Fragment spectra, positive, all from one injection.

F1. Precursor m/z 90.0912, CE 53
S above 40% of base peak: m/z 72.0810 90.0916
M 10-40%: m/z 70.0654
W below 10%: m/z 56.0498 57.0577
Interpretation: [M+H]+ of C4H11NO; best candidate, uncertain: Dimethylethanolamine, CN(C)CCO. Class: Organonitrogen compounds. The spectrum may be mixed. Retention time: 901 s.
Ranked candidates for C4H11NO [M+H]+: Dimethylethanolamine, CN(C)CCO: 58%; other: 42%
Peak formulas, by exact mass: m/z 56.0498 C3H6N+ loss of CH6O; m/z 72.0810 C4H10N+ loss of H2O; m/z 90.0916 precursor

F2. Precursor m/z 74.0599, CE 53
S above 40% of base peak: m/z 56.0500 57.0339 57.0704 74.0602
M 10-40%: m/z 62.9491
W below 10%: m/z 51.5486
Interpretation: [M+H]+ of C3H7NO; best candidate, uncertain: Aminoacetone, CC(=O)CN. The spectrum may be mixed. Retention time: 898 s.
Ranked candidates for C3H7NO [M+H]+: Aminoacetone, CC(=O)CN: 50%; other: 50%
Peak formulas, by exact mass: m/z 56.0500 C3H6N+ loss of H2O; m/z 57.0339 C3H5O+ loss of NH3; m/z 74.0602 precursor

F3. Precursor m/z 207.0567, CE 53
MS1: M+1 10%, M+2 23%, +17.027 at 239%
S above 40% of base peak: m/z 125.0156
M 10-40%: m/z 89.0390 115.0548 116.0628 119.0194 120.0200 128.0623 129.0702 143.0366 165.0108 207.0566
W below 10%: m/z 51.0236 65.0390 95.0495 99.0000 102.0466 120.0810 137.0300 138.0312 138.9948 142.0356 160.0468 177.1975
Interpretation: The ion is C12H12ClO+. A better scan would help confirm this. Retention time: 905 s.
Ranked candidates for C12H13ClO2 [M+H-H2O]+: 2-(2-chlorophenyl)-2-hydroxycyclohexan-1-one, O=C1CCCCC1(O)c1ccccc1Cl: 10%; other: 90%
Peak formulas, by exact mass: m/z 51.0236 C4H3+ loss of C8H9ClO; m/z 65.0390 C5H5+ loss of C7H7ClO; m/z 89.0390 C7H5+ loss of C5H7ClO; m/z 95.0495 C6H7O+ loss of C6H5Cl; m/z 99.0000 C5H4Cl+ loss of C7H8O; m/z 115.0548 C9H7+ loss of C3H5ClO; m/z 116.0628 C9H8+•; m/z 125.0156 C7H6Cl+ loss of C5H6O; m/z 128.0623 C10H8+•; m/z 129.0702 C10H9+ loss of C2H3ClO; m/z 138.9948 C7H4ClO+ loss of C5H8; m/z 165.0108 C9H6ClO+ loss of C3H6; m/z 207.0566 precursor

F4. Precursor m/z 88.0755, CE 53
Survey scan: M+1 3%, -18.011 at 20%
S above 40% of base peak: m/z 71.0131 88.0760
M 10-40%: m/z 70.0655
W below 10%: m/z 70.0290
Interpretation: Likely formula C4H9NO ([M+H]+, ion C4H10NO+). Retention time: 901 s.

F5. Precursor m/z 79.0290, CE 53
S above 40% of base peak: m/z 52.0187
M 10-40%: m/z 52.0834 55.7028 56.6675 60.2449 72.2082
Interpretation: Likely formula C4H2N2 ([M+H]+, ion C4H3N2+). A better scan would help confirm this. Retention time: 905 s.
Peak formulas, by exact mass: m/z 52.0187 C3H2N+ loss of HCN

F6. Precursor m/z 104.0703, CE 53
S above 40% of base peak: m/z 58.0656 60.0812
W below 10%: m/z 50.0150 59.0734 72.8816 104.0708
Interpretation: Likely formula C4H9NO2 ([M+H]+, ion C4H10NO2+). The spectrum may be mixed. Retention time: 899 s.
Peak formulas, by exact mass: m/z 58.0656 C3H8N+ loss of CH2O2; m/z 60.0812 C3H10N+ loss of CO2; m/z 104.0708 precursor

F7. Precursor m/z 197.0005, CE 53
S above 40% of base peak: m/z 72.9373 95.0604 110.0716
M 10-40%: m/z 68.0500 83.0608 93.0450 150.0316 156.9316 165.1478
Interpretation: Likely inorganic or metal-containing ion. A better scan would help confirm this. Retention time: 902 s.

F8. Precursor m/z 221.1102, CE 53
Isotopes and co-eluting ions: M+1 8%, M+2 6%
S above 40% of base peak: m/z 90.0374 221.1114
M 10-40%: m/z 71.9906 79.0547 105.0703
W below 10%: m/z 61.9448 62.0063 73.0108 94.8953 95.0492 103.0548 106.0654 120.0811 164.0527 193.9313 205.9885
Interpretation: [M+H]+ of C12H16N2S; best candidate, uncertain: Xylazine, Cc1cccc(C)c1NC1=NCCCS1. Class: Benzene and substituted derivatives. Retention time: 905 s.
Ranked candidates for C12H16N2S [M+H]+: Xylazine, Cc1cccc(C)c1NC1=NCCCS1: 51%; other: 49%
Peak formulas, by exact mass: m/z 62.0063 CH4NS+ loss of C11H13N; m/z 71.9906 C2H2NS+ loss of C10H15N; m/z 73.0108 C3H5S+ loss of C9H12N2; m/z 79.0547 C6H7+ loss of C6H10N2S; m/z 90.0374 C3H8NS+ loss of C9H9N; m/z 103.0548 C8H7+ loss of C4H10N2S; m/z 105.0703 C8H9+ loss of C4H8N2S; m/z 106.0654 C7H8N+ loss of C5H9NS; m/z 120.0811 C8H10N+ loss of C4H7NS; m/z 164.0527 C9H10NS+ loss of C3H7N; m/z 221.1114 precursor

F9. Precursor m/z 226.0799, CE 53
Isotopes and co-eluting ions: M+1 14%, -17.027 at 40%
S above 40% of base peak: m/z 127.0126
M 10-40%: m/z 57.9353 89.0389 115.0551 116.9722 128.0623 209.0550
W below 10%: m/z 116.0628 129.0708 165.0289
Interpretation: The ion is C12H15ClNO+. What was isolated is the M+2 isotope of that ion. Retention time: 898 s.

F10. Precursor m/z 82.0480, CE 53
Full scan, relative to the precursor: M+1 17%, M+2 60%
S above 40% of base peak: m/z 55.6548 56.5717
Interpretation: The ion is C4H5N2+. What was isolated is the M+1 isotope of that ion. Retention time: 902 s.

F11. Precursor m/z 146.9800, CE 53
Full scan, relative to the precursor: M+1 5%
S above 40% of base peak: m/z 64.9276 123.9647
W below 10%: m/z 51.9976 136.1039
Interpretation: Likely inorganic or metal-containing ion. Retention time: 909 s.

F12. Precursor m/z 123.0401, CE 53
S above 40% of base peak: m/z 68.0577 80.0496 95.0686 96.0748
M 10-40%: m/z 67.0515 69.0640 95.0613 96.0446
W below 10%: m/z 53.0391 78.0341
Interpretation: Not annotated. The spectrum may be mixed. Retention time: 905 s.

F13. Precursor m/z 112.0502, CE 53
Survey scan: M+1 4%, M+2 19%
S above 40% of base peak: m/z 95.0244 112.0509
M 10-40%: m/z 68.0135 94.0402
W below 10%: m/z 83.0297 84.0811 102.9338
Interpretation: [M+H]+ of C4H5N3O; probably Cytosine, N=c1ccnc(O)[nH]1 or a near isomer. Class: Diazines. Retention time: 899 s.
Ranked candidates for C4H5N3O [M+H]+: Cytosine, N=c1ccnc(O)[nH]1: 43%; other: 57%
Peak formulas, by exact mass: m/z 68.0135 C3H2NO+ loss of CH4N2; m/z 94.0402 C4H4N3+ loss of H2O; m/z 95.0244 C4H3N2O+ loss of NH3; m/z 112.0509 precursor

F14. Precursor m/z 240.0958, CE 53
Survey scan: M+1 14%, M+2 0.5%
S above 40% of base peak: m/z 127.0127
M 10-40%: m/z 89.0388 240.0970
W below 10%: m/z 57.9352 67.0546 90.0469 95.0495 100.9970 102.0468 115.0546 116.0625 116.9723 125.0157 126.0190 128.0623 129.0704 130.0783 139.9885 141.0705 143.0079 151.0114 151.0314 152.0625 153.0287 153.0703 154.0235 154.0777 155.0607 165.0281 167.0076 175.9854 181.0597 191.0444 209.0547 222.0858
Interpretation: The ion is C13H17ClNO+. What was isolated is the M+2 isotope of that ion. Retention time: 908 s.

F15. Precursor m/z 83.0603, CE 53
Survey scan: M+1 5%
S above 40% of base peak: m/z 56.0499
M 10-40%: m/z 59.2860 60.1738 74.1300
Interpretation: The ion is C4H7N2+. A better scan would help confirm this. Retention time: 904 s.
Ranked candidates for C4H6N2 [M+H]+: Fomepizole, Cc1cn[nH]c1: 19%; 1-Methylimidazole, Cn1ccnc1: 3%; other: 78%
Peak formulas, by exact mass: m/z 56.0499 C3H6N+ loss of HCN

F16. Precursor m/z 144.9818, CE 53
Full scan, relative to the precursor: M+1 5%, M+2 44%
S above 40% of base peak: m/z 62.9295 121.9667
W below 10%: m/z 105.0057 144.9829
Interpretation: Likely inorganic or metal-containing ion. A better scan would help confirm this. Retention time: 898 s.

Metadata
Organism or sample type: Rattus norvegicus
MS platform: Thermo Q Exactive Orbitrap
Study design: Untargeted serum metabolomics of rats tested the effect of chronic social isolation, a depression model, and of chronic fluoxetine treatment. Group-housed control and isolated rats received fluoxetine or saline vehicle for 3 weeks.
This injection: material: serum; time: 3 weeks treatment; treatment: vehicle (saline); health: chronic social isolation (depression model); chromatography: HILIC; SeQuant ZIC-HILIC (150 x 2.1mm,5um)
Title: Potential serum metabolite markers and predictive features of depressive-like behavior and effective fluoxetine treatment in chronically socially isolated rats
